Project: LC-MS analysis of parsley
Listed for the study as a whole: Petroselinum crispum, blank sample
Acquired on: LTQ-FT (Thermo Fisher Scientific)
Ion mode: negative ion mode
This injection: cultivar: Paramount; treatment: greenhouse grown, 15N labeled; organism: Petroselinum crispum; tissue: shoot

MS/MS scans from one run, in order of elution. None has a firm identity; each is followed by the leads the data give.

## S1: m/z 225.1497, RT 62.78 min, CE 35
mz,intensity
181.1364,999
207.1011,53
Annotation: Best ion formula, uncertain: C13H21O3-. Some main peaks are unassigned, so the spectrum may be mixed.

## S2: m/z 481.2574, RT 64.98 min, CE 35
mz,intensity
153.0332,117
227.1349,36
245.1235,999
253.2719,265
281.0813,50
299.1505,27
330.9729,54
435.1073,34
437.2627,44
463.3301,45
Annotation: Composition C22H42O9P-; not identified further. A better scan would help confirm this. Some main peaks are unassigned, so the spectrum may be mixed. The spectrum may be mixed.

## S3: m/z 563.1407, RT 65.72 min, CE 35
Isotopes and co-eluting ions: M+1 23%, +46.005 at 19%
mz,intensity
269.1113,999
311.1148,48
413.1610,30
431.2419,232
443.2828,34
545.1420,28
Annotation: Composition C26H27O14-; not identified further. A better scan would help confirm this. Some main peaks are unassigned, so the spectrum may be mixed.

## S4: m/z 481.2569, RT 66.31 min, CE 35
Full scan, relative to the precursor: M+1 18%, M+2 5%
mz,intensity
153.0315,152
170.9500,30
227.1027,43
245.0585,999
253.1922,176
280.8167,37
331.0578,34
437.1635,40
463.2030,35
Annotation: Tentatively the lipid LPG 16:1 (C22H43O9P, [M-H]-). A better scan would help confirm this.
Peaks:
m/z 245.0585 C10H14O5P-
m/z 153.0315 C4H10O4P-

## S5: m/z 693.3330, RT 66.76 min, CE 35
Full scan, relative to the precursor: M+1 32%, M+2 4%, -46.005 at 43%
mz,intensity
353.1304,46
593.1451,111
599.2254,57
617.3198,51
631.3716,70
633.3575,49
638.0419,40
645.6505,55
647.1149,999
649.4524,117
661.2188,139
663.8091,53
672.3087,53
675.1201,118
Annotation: Best ion formula, uncertain: C32H53O16-. A better scan would help confirm this. Some main peaks are unassigned, so the spectrum may be mixed.

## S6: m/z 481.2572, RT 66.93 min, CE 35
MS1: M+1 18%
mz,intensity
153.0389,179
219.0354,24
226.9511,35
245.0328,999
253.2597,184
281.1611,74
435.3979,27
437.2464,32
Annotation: Best ion formula, uncertain: C22H42O9P-. A better scan would help confirm this. Some main peaks are unassigned, so the spectrum may be mixed.

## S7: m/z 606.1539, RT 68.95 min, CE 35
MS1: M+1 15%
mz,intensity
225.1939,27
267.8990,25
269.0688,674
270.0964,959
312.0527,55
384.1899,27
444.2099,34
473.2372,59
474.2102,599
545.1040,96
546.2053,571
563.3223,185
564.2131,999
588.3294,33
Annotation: Best ion formula, uncertain: C28H29O15-. The selected precursor is its M+1 isotope peak.

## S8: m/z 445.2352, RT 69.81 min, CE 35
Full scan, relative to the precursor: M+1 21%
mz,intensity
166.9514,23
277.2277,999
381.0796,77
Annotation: Candidate ion formulas, none certain: C24H33N2O6- 0.16. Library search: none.

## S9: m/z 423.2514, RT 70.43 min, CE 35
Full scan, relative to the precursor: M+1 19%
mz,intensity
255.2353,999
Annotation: Best ion formula, uncertain: C20H40O7P-.

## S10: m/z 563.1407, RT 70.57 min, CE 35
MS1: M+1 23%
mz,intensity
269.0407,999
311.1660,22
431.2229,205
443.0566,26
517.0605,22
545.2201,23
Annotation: Best ion formula, uncertain: C26H27O14-. A better scan would help confirm this.
Structure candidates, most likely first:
6'-Malonyl-3-Glu Medicarpin (NMR), COc1ccc2c(c1)OC1c3ccc(OC4OC(COC(=O)CC(=O)O)C(O)C(O)C4O)cc3OCC21 as [M+HCOO]- (0.10)
Apiin, O=c1cc(-c2ccc(O)cc2)oc2cc(OC3OC(CO)C(O)C(O)C3OC3OCC(O)(CO)C3O)cc(O)c12 as [M-H]- (0.07)
not listed (0.83)

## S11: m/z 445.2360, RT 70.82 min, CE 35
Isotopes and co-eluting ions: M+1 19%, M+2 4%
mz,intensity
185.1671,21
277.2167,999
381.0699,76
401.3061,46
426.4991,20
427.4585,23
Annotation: Candidate ion formulas, none certain: C22H38O7P- 0.48. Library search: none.

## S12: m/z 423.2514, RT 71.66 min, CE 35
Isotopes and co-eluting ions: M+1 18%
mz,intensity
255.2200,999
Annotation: Best ion formula, uncertain: C20H40O7P-. A better scan would help confirm this.

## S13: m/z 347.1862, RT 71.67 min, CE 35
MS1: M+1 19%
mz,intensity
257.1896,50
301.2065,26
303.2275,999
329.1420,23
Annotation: Best ion formula, uncertain: C20H27O5-. Some main peaks are unassigned, so the spectrum may be mixed.

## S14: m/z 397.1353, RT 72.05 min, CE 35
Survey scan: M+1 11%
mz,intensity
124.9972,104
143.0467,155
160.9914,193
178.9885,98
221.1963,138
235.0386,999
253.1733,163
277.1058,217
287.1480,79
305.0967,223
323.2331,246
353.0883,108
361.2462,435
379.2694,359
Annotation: Best ion formula, uncertain: C15H25O12-. A better scan would help confirm this. Some main peaks are unassigned, so the spectrum may be mixed.

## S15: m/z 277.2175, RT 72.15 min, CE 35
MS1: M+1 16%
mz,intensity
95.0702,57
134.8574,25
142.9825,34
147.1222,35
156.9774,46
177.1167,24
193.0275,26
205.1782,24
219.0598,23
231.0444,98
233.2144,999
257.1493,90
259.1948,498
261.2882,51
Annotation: Best ion formula, uncertain: C18H29O2-. Some main peaks are unassigned, so the spectrum may be mixed.
